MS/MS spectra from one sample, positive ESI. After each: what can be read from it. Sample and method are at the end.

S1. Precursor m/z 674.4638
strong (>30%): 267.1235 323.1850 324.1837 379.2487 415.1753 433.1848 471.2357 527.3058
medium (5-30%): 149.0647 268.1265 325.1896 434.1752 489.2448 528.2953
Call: Tentative composition C39H64NO8+. A better scan would help confirm this. Elutes at 518 s.

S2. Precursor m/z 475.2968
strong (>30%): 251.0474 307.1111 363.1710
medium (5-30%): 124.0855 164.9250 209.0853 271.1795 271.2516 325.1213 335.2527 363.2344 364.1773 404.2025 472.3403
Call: Tentative composition C28H44O4P+. A better scan would help confirm this. Confidence 0.90. Elutes at 521 s.
Annotated peaks: 251.0474 C12H12O4P+; 307.1111 C16H20O4P+ loss of C12H24; 363.1710 C20H28O4P+ loss of C8H16
Structure candidates for C28H43O4P [M+H]+, most likely first: CC(C)(C)CC(C)(C)c1ccc(OP(=O)(O)Oc2ccc(C(C)(C)CC(C)(C)C)cc2)cc1, p=16%; bis(4-tert-butylphenyl) 2-ethylhexyl phosphate, CCCCC(CC)COP(=O)(Oc1ccc(C(C)(C)C)cc1)Oc1ccc(C(C)(C)C)cc1, p=12%; bis(2,4-ditert-butylphenyl) hydrogen phosphate, CC(C)(C)c1ccc(OP(=O)(O)Oc2ccc(C(C)(C)C)cc2C(C)(C)C)c(C(C)(C)C)c1, p=5%; bis(4-octylphenyl) hydrogen phosphate, CCCCCCCCc1ccc(OP(=O)(O)Oc2ccc(CCCCCCCC)cc2)cc1, p=4%; none of these, p=63%

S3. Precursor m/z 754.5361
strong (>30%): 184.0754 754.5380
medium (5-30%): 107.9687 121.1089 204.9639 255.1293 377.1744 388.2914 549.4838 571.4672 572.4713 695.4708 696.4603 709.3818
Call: A weak lead: PC 34:4, C42H77NO8P, [M]+. Elutes at 549 s.

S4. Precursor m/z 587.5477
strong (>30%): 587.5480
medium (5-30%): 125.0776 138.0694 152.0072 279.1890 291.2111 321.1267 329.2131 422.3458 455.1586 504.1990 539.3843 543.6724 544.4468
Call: Tentative composition C36H72N2NaO2+. This ion alone may not settle the call. Much of the strong signal is not assigned to this ion. Elutes at 670 s.

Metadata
Sample origin: Mus musculus
Acquired on: maXis
Preparation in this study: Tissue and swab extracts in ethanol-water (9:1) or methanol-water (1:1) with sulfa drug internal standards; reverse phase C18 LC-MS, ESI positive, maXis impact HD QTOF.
Extract: ethanol-water (9:1)
Health: healthy
Genotype: specific pathogen free
Method: extraction ethanol-water (9:1); C18 positive ESI
Sex: female
Data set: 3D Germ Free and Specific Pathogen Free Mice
Tags: mouse
